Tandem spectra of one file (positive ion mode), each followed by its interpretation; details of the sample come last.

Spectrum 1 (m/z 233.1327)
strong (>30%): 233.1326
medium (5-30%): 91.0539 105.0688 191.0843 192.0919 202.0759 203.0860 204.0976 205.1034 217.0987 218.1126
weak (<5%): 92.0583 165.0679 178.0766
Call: Ion formula C18H17+; adduct and structure open. This scan alone may not settle the call. RT 256 s.
Ranked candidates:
- C=CC=C1c2ccccc2CCc2ccccc21 as [M+H]+: 9%
- OCCC=C1c2ccccc2CCc2ccccc21 as [M+H-H2O]+: 3%
- something else: 88%
Peaks:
- 91.0539 C7H7+
- 105.0688 C8H9+
- 178.0766 C14H10+•
- 191.0843 C15H11+
- 192.0919 C15H12+•
- 203.0860 C16H11+
- 233.1326 C18H17+ (precursor)

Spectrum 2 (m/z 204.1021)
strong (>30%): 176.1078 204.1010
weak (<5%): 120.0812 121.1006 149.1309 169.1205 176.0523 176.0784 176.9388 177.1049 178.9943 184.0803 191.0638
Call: Ion formula probably C12H14NO2+. This scan alone may not settle the call. RT 126 s.

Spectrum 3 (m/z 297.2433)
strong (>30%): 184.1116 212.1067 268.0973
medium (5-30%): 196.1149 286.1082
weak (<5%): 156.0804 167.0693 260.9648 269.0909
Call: Ion formula probably C18H33O3+. This scan alone may not settle the call. Some main peaks are unassigned, so the spectrum may be mixed. RT 282 s.

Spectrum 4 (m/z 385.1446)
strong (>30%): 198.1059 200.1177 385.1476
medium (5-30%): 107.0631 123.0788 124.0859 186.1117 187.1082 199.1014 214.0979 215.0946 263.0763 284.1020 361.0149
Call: Fragments with one fitting formula: 124.0859 C6H10N3+. RT 243 s.

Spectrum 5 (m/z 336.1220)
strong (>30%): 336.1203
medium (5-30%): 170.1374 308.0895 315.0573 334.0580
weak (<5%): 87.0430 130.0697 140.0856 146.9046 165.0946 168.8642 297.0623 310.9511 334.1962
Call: Ion formula C18H19NNaO4+; adduct and structure open. Another ion of the same compound would help confirm this. RT 300 s.

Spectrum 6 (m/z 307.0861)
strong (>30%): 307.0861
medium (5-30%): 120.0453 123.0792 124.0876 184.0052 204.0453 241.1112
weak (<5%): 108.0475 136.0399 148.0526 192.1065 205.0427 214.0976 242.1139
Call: [M+H]+ of C13H14N4O3S, probably Cc1cc(C)nc(NS(=O)(=O)c2ccc(NC=O)cc2)n1. Class: Benzene and substituted derivatives. RT 157 s.
Ranked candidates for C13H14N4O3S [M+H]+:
- Cc1cc(C)nc(NS(=O)(=O)c2ccc(NC=O)cc2)n1: 71%
- something else: 29%
Peaks:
- 108.0475 C3H10NOS+
- 136.0399 C7H6NO2+
- 148.0526 C4H10N3OS+
- 184.0052 C7H6NO3S+ (piece *S(=O)(=O)c1ccc(NC=O)cc1)
- 204.0453 C9H8N4S+•
- 205.0427 C10H9N2OS+
- 214.0976 C12H12N3O+
- 307.0861 C13H15N4O3S+ (precursor)

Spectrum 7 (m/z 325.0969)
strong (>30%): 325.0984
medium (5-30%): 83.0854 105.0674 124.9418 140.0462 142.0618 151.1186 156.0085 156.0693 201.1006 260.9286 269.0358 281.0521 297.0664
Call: Mass differences fit C2H4 to 297.0664. Fragments with one fitting formula: 83.0854 C6H11+. RT 237 s.

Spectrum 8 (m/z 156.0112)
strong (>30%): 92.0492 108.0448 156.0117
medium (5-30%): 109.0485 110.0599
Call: [M+H-H2O]+ of C6H7NO3S, probably Sulfanilic acid, Nc1ccc(S(=O)(=O)O)cc1. RT 162 s.
Ranked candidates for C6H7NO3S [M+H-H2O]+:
- Sulfanilic acid, Nc1ccc(S(=O)(=O)O)cc1: 86%
- something else: 14%
Peaks:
- 92.0492 C6H6N+ (piece *c1ccc(N)cc1)
- 108.0448 C6H6NO+
- 156.0117 C6H6NO2S+ (precursor)

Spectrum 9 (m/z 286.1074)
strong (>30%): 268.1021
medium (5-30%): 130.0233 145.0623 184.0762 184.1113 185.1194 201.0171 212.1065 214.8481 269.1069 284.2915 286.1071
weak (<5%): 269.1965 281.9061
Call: Ion formula probably C16H16NO4+. Another ion of the same compound would help confirm this. Some main peaks are unassigned, so the spectrum may be mixed. RT 305 s.

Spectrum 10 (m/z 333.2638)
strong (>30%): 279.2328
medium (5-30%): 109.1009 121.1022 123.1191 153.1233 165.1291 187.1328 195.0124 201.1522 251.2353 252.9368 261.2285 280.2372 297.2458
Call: Ion formula probably C18H37O5+. RT 291 s.
Ranked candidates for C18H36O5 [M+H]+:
- 9,10,12-trihydroxyoctadecanoic acid, CCCCCCC(O)CC(O)C(O)CCCCCCCC(=O)O: 7%
- 9,10,13-trihydroxystearic acid, CCCCCC(O)CCC(O)C(O)CCCCCCCC(=O)O: 4%
- Isophloionolic acid, O=C(O)CCCCCCCC(O)C(O)CCCCCCCCO: 4%
- something else: 85%
Peaks:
- 109.1009 C8H13+
- 187.1328 C10H19O3+
- 251.2353 C17H31O+
- 279.2328 C18H31O2+

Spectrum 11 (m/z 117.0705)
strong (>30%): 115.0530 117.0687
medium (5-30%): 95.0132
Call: Ion formula C9H9+; adduct and structure open. This scan alone may not settle the call. RT 258 s.

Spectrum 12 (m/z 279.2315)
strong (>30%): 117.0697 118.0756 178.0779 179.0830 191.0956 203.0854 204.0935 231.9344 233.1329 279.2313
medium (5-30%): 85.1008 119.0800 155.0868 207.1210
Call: Ion formula probably C18H31O2+. RT 292 s.

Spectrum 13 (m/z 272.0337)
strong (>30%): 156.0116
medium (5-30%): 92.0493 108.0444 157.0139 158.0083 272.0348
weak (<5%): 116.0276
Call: Ion formula probably C9H11N4O2S2+. The selected precursor is its M+1 isotope peak. RT 162 s.

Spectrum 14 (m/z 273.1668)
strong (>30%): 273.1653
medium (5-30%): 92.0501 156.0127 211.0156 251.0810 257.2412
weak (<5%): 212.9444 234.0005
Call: Ion formula probably C12H26NaO5+. This scan alone may not settle the call. RT 180 s.

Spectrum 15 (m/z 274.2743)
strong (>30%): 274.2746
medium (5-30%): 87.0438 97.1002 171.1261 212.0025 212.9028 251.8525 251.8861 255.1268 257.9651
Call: Ion formula probably C16H36NO2+. RT 294 s.

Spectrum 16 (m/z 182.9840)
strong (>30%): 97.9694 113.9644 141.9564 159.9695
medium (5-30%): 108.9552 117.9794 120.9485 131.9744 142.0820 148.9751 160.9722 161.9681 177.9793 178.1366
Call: Reads as inorganic or metal-containing ion. RT 58 s.

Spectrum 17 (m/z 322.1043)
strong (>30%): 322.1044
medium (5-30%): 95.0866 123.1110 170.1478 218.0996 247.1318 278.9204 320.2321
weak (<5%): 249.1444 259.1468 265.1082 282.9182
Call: Ion formula C17H17NNaO4+; adduct and structure open. Another ion of the same compound would help confirm this. RT 279 s.

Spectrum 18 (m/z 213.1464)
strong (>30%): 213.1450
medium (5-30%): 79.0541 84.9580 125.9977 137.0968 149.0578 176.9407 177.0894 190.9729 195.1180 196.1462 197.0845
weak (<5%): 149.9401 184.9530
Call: Fragments with one fitting formula: 137.0968 C9H13O+. RT 238 s.

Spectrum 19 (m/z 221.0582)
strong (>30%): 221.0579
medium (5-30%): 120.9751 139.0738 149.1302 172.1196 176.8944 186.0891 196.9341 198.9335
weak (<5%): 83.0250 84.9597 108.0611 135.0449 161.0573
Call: Ion formula C10H10ClN4+; adduct and structure open. This scan alone may not settle the call. RT 128 s.

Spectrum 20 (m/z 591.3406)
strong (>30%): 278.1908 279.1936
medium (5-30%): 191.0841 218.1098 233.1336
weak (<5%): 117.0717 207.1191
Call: Ion formula probably C38H48NaO4+. This scan alone may not settle the call. Some main peaks are unassigned, so the spectrum may be mixed. RT 265 s.

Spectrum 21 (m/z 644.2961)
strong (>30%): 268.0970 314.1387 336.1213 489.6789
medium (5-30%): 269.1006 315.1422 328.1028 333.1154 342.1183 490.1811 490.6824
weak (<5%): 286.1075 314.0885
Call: [2M+NH4]+ of C18H19NO4; best candidate, uncertain: Coumarin 314, CCOC(=O)c1cc2cc3c4c(c2oc1=O)CCCN4CCC3. Another ion of the same compound would help confirm this. RT 305 s.
Peaks:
- 268.0970 C16H14NO3+
- 286.1075 C16H16NO4+
- 314.1387 C18H20NO4+
- 328.1028 C14H18NO8+
- 336.1213 C20H18NO4+
- 342.1183 C15H20NO8+

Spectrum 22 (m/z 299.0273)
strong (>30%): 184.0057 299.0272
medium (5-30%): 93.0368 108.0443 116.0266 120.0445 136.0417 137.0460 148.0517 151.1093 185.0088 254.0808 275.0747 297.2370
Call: Ion C10H11N4O3S2+, likely [M+H]+ of C10H10N4O3S2; structure open. RT 171 s.

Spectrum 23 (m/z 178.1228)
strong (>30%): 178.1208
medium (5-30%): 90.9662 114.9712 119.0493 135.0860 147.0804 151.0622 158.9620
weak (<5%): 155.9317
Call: Ion formula probably C11H16NO+. RT 187 s.

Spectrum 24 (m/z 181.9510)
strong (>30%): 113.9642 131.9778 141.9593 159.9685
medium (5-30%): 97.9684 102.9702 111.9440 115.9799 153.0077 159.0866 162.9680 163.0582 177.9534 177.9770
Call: Reads as inorganic or metal-containing ion. RT 41 s.

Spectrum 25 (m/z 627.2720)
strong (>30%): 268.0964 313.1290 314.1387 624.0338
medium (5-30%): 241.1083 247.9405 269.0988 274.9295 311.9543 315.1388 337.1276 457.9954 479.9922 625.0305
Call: Ion formula probably C36H39N2O8+. This scan alone may not settle the call. RT 306 s.
Peaks:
- 241.1083 C15H15NO2+•
- 268.0964 C16H14NO3+
- 313.1290 C15H21O7+
- 314.1387 C18H20NO4+
- 315.1388 C22H19O2+
- 337.1276 C17H21O7+

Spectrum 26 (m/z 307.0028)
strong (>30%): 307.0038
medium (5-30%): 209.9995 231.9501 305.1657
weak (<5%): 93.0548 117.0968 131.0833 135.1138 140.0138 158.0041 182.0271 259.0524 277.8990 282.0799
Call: Ion formula probably C10H9ClN4NaO2S+. Another ion of the same compound would help confirm this. RT 175 s.

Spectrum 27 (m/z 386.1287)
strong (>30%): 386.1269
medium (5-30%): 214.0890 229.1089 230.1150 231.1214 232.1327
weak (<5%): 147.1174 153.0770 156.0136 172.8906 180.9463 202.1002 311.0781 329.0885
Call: Ion C18H20N5O3S+, likely [M+H]+ of C18H19N5O3S; structure open. RT 292 s.
Peaks:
- 147.1174 C11H15+
- 153.0770 C6H9N4O+
- 214.0890 C10H16NO2S+
- 229.1089 C12H13N4O+
- 232.1327 C14H18NO2+
- 386.1269 C18H20N5O3S+ (precursor)

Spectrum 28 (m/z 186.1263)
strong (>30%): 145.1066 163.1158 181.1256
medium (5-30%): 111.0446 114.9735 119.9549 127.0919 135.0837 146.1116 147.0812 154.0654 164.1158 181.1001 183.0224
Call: Unknown. RT 235 s.

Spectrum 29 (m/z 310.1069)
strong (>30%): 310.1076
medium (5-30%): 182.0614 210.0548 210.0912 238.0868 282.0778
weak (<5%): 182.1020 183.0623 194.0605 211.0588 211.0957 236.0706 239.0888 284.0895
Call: Ion formula probably C18H16NO4+. This scan alone may not settle the call. RT 165 s.
Peaks:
- 194.0605 C13H8NO+
- 210.0548 C13H8NO2+
- 210.0912 C14H12NO+
- 236.0706 C15H10NO2+
- 238.0868 C15H12NO2+
- 284.0895 C16H14NO4+
- 310.1076 C18H16NO4+ (precursor)

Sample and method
Species named by the depositors: Homo sapiens
Mass spectrometer: maXis
Study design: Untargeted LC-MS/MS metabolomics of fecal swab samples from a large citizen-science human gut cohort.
Project: AmericanGut3K dataset
Tags: Fecal
Repository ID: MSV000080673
